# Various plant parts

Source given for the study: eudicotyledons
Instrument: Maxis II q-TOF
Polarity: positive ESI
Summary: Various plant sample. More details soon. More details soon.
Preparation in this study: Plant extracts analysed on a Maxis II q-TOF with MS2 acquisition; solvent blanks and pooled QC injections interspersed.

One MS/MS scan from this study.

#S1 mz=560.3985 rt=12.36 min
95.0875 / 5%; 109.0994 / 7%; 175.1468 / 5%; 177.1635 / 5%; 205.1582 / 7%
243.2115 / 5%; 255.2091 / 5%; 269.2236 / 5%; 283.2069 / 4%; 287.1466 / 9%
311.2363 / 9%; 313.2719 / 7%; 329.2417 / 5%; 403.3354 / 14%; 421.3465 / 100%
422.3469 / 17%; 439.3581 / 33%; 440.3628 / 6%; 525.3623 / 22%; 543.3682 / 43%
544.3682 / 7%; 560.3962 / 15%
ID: Tentative composition C33H54NO6+. Estimated probability 0.81.
Assigned peaks: m/z 177.1635 C13H21+ | m/z 205.1582 C14H21O+ | m/z 243.2115 C18H27+ | m/z 283.2069 C20H27O+ | m/z 311.2363 C22H31O+ | m/z 313.2719 C19H37O3+ | m/z 403.3354 C30H43+ | m/z 421.3465 C30H45O+ | m/z 439.3581 C30H47O2+ | m/z 543.3682 C33H51O6+ (loss of NH3) | m/z 560.3962 C33H54NO6+ (precursor)
